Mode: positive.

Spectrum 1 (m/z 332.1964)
STRONG (50-100%): [315.169 [C18H23N2O3+ loss of NH3],332.196 [C18H26N3O3+ precursor],105.069 [C8H9+]]
MEDIUM (10-50%): [330.211,123.043 [C7H7O2+],330.185,219.065,216.104,297.158 [C18H21N2O2+ loss of H2O + NH3],276.131 [C14H18N3O3+ loss of C4H8],81.035 [C5H5O+],222.111 [C12H16NO3+],314.153,193.097 [C10H13N2O2+],316.173,275.152,147.045 [C9H7O2+],230.127 [C13H16N3O+],287.140 [C16H19N2O3+ loss of C2H7N],228.101 [C14H14NO2+],121.065 [C8H9O+],313.158,252.179,137.105 [C8H13N2+],227.120,329.206,199.085 [C12H11N2O+],194.097]
Interpretation: Composition C18H26N3O3+; not identified further. This scan alone may not settle the call. (p = 0.92). Observed at 2.4 min.

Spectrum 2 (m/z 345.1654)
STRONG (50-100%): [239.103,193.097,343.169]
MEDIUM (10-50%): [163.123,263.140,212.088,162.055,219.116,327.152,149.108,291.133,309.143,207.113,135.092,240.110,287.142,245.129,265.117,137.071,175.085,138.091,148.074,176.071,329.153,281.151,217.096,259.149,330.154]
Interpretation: Neutral losses: 2 H2O to 309.143, 3 H2O to 291.133, CH2O2 + H2O to 281.151. Observed at 2.8 min.

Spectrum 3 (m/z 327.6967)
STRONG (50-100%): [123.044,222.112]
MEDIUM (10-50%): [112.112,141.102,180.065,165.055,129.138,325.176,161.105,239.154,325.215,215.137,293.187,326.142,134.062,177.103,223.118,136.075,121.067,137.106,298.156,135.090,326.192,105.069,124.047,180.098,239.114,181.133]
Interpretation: Low-mass fragments fit 112.112 C7H14N+. Observed at 2.6 min.

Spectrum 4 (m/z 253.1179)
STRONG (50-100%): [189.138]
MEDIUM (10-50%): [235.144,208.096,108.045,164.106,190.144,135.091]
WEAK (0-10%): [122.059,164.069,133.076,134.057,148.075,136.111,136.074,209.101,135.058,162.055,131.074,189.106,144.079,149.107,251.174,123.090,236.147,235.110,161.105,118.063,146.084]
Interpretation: Ion formula probably C12H17N2O4+. Observed at 2.6 min.

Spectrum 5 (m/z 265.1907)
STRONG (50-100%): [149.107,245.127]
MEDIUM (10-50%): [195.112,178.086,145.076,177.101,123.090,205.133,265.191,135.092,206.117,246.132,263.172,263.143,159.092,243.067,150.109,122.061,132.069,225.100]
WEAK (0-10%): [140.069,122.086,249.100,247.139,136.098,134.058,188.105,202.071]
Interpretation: Neutral losses: C3H9N to 206.117. Observed at 2.7 min.

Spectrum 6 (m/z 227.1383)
STRONG (50-100%): [125.107 [C7H13N2+],225.159]
MEDIUM (10-50%): [161.107 [C10H13N2+ loss of CH6O3],149.106,179.116 [C10H15N2O+ loss of CH4O2],133.075 [C8H9N2+ loss of C3H10O3],147.090,110.083,135.091,109.075 [C6H9N2+],211.122,137.105,91.054 [C7H7+],134.083,126.110,163.124 [C10H15N2+ loss of CH2O2 + H2O],146.083,148.098,162.110,145.075 [C9H9N2+ loss of C2H10O3]]
WEAK (0-10%): [191.116 [C11H15N2O+ loss of 2 H2O],159.092 [C10H11N2+ loss of CH8O3],189.102,117.069 [C9H9+],83.062 [C4H7N2+],121.073,150.107,207.111]
Interpretation: Ion formula probably C11H19N2O3+. Another ion of the same compound would help confirm this. (p = 0.83). Observed at 2.4 min.

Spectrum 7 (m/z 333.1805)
STRONG (50-100%): [333.182 [C18H25N2O4+ precursor],105.069 [C8H9+]]
MEDIUM (10-50%): [315.172 [C18H23N2O3+ loss of H2O],331.168,297.159 [C18H21N2O2+ loss of 2 H2O],277.119 [C14H17N2O4+ loss of C4H8],161.105,275.137 [C15H19N2O3+ loss of C3H6O],316.173,175.087 [C10H11N2O+],317.186,149.107,231.114 [C13H15N2O2+],111.044 [C6H7O2+],193.095 [C10H13N2O2+]]
WEAK (0-10%): [317.150 [C17H21N2O4+ loss of CH4],201.104,273.119,247.144 [C14H19N2O2+ loss of C4H6O2],159.090,127.038 [C6H7O3+],163.124 [C10H15N2+],233.094,217.096 [C12H13N2O2+],147.092,185.072 [C11H9N2O+],187.124 [C12H15N2+],219.111 [C12H15N2O2+]]
Interpretation: Ion formula probably C18H25N2O4+. (p = 0.60). Observed at 2.7 min.

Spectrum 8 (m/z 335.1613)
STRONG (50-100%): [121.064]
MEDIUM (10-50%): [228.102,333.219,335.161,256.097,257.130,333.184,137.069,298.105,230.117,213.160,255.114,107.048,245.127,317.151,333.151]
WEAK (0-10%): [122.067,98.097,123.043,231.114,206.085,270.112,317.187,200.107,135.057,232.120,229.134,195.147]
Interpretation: Neutral losses: H2O to 317.151. Low-mass fragments fit 98.097 C6H12N+. Observed at 2.9 min.

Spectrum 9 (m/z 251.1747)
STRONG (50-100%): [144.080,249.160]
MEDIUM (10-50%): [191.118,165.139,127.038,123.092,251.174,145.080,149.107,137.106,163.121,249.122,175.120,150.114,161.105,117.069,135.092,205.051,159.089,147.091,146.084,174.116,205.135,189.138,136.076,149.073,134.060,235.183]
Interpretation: Ion formula probably C14H23N2O2+. This scan alone may not settle the call. Observed at 2.7 min.

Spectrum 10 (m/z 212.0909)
STRONG (50-100%): [152.070 [C8H10NO2+ loss of C2H4O2]]
MEDIUM (10-50%): [105.070 [C8H9+],153.074,185.076]
WEAK (0-10%): [149.105,134.061 [C8H8NO+ loss of C2H6O3],106.069,133.076,95.057,84.046 [C4H6NO+],137.105,170.079,195.090,198.075 [C9H12NO4+ loss of CH2],136.102,97.073,124.074,122.064,171.096]
Interpretation: Ion formula probably C10H14NO4+. (p = 0.82). Observed at 2.6 min.

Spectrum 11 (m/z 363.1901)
STRONG (50-100%): [363.192 [C19H27N2O5+ precursor]]
MEDIUM (10-50%): [285.159 [C17H21N2O2+ loss of C2H6O3],345.182 [C19H25N2O4+ loss of H2O],361.176,315.168 [C18H23N2O3+ loss of CH4O2]]
WEAK (0-10%): [361.215,137.105 [C8H13N2+],327.171 [C19H23N2O3+ loss of 2 H2O],168.080 [C12H10N+],271.142 [C16H19N2O2+ loss of C3H8O3],197.127 [C10H17N2O2+],131.050 [C9H7O+],286.162,156.081 [C11H10N+],196.075 [C13H10NO+],194.095 [C14H12N+],103.054 [C8H7+],347.161 [C18H23N2O5+ loss of CH4],163.121 [C10H15N2+],344.160,186.093,254.076,238.084,273.123 [C15H17N2O3+ loss of C4H10O2],217.100 [C17H13+],135.091,215.139 [C10H19N2O3+],198.091 [C13H12NO+]]
Interpretation: Ion formula probably C19H27N2O5+. (p = 0.57). Observed at 2.8 min.

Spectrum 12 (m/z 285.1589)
STRONG (50-100%): [105.069 [C8H9+],151.124 [C9H15N2+],269.131]
MEDIUM (10-50%): [137.106 [C8H13N2+],177.138 [C11H17N2+],207.187,211.144,267.204,207.149,283.157,249.162,193.133 [C11H17N2O+ loss of C6H4O],147.089,163.122 [C10H15N2+],133.075 [C8H9N2+],135.093,121.075 [C7H9N2+],122.083,243.147 [C15H19N2O+ loss of C2H2O],267.164,160.094,229.155,265.155,201.099,268.146,106.064 [C7H8N+],148.099,175.122 [C11H15N2+]]
Interpretation: Ion formula probably C17H21N2O2+. (p = 0.69). Observed at 2.8 min.
Chance of each structure for C17H20N2O2 [M+H]+: tropicamide, CCN(Cc1ccncc1)C(=O)C(CO)c1ccccc1, p=0.10; something else, p=0.90

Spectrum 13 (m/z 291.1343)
STRONG (50-100%): [291.133 [C15H19N2O4+ precursor],159.090 [C10H11N2+],111.043 [C6H7O2+],231.112 [C13H15N2O2+ loss of C2H4O2],203.116 [C12H15N2O+ loss of C3H4O3],161.070 [C9H9N2O+],207.113 [C11H15N2O2+ loss of C4H4O2],174.079,289.157,220.106,147.091,187.088]
MEDIUM (10-50%): [273.125 [C15H17N2O3+ loss of H2O],145.074 [C9H9N2+],175.087 [C10H11N2O+],121.075 [C7H9N2+],227.118 [C14H15N2O+ loss of CH2O2 + H2O],203.082 [C11H11N2O2+ loss of C4H8O2],133.078,235.143 [C13H19N2O2+ loss of C2O2],232.108,134.061,205.097 [C11H13N2O2+ loss of C4H6O2],162.089 [C10H12NO+],189.103 [C11H13N2O+],163.123 [C10H15N2+],233.129 [C13H17N2O2+ loss of C2H2O2],120.080 [C8H10N+]]
Interpretation: Ion C15H19N2O4+, likely [M+H]+ of C15H18N2O4; structure open. (p = 0.84). Observed at 2.5 min.
Chance of each structure for C15H18N2O4 [M+H]+: COc1cc(N2CCC23COC3)c(C2CC2)nc1C(=O)O, p=0.10; something else, p=0.90

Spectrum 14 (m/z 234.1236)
STRONG (50-100%): [188.118 [C11H14N3+ loss of CH2O2],133.063,215.153,187.123]
MEDIUM (10-50%): [146.072,137.106 [C8H13N2+ loss of C4H3NO2],135.091,163.123 [C10H15N2+ loss of C2HNO2],134.068,234.125 [C12H16N3O2+ precursor],145.075 [C9H9N2+ loss of C3H7NO2],147.084,213.138,163.087 [C9H11N2O+ loss of C3H5NO],205.133,173.097,107.059 [C6H7N2+],189.101 [C11H13N2O+ loss of CH3NO],136.096,216.156,177.140]
WEAK (0-10%): [174.100,148.083,118.066 [C8H8N+],215.118,181.100,175.121,132.069]
Interpretation: Ion formula probably C12H16N3O2+. (p = 0.71). Observed at 2.9 min.
Chance of each structure for C12H15N3O2 [M+H]+: CC(C)C(Nc1nc2ccccc2[nH]1)C(=O)O (in silico), p=0.10; something else, p=0.90

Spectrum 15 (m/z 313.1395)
STRONG (50-100%): [236.091 [C12H14NO4+ loss of C2H7NO2],208.097 [C11H14NO3+]]
MEDIUM (10-50%): [164.107 [C10H14NO+],260.092 [C14H14NO4+ loss of 2 H2O + NH3],250.107 [C13H16NO4+ loss of CH5NO2],278.102 [C14H16NO5+ loss of H2O + NH3],210.112 [C11H16NO3+],235.108 [C12H15N2O3+ loss of C2H6O3],180.102 [C10H14NO2+],223.108 [C11H15N2O3+ loss of C3H6O3],237.094,150.054 [C8H8NO2+]]
WEAK (0-10%): [209.099,160.039 [C9H6NO2+],189.102 [C11H13N2O+],108.044 [C6H6NO+],136.039 [C7H6NO2+],220.097 [C12H14NO3+ loss of C2H7NO3],232.096 [C13H14NO3+ loss of CH7NO3],218.081 [C12H12NO3+ loss of C2H9NO3],135.054 [C7H7N2O+],146.096 [C10H12N+],132.045 [C8H6NO+],224.090 [C11H14NO4+ loss of C3H7NO2],204.102 [C12H14NO2+],261.095,222.112 [C12H16NO3+ loss of C2H5NO3],206.117 [C12H16NO2+]]
Interpretation: Ion C14H21N2O6+, likely [M+H]+ of C14H20N2O6; structure open. (p = 0.75). Observed at 2.6 min.

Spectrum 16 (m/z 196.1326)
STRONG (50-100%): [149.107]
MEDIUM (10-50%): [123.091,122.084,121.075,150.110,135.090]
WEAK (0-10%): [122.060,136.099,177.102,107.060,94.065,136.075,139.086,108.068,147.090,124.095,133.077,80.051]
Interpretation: Ion formula probably C11H18NO2+. This scan alone may not settle the call. Much of the strong signal is not assigned to this ion. Observed at 2.8 min.

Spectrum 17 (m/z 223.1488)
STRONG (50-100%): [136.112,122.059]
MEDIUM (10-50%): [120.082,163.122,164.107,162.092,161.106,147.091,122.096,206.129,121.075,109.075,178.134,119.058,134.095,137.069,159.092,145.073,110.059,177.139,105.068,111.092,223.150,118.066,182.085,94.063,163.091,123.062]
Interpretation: Unknown. Observed at 2.9 min.

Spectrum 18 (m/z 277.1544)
STRONG (50-100%): [277.155 [C15H21N2O3+ precursor]]
MEDIUM (10-50%): [260.092,173.106 [C11H13N2+],147.092,259.145 [C15H19N2O2+ loss of H2O],261.122 [C14H17N2O3+ loss of CH4],189.103 [C11H13N2O+ loss of C4H8O2],162.089 [C10H12NO+],161.108 [C10H13N2+],174.112 [C8H16NO3+],149.106,160.039 [C9H6NO2+],201.100 [C12H13N2O+ loss of C3H8O2],145.075 [C9H9N2+],222.114,120.080 [C8H10N+],187.122 [C12H15N2+ loss of C3H6O3],236.090,275.170,160.097 [C7H14NO3+]]
WEAK (0-10%): [180.100 [C10H14NO2+ loss of C5H7NO],219.151 [C13H19N2O+ loss of C2H2O2],221.164 [C13H21N2O+ loss of C2O2],247.144 [C14H19N2O2+ loss of CH2O],148.095,203.117 [C12H15N2O+ loss of C3H6O2],275.147,234.114 [C13H16NO3+ loss of C2H5N]]
Interpretation: Composition C15H21N2O3+; not identified further. This scan alone may not settle the call. (p = 0.92). Observed at 2.6 min.

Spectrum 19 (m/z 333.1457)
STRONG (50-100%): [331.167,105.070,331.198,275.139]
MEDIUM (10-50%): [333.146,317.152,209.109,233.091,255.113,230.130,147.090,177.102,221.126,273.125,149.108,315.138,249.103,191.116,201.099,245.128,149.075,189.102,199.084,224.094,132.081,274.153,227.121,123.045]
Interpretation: Neutral losses: C2H4O2 to 273.125. Low-mass fragments fit 132.081 C9H10N+, 105.070 C8H9+. Observed at 2.8 min.

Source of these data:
Species: Solanum tuberosum
Acquired on: maXis
Preparation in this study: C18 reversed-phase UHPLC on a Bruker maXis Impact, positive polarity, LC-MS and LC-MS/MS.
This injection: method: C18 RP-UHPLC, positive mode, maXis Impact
Project: Food potato 2018
Accession: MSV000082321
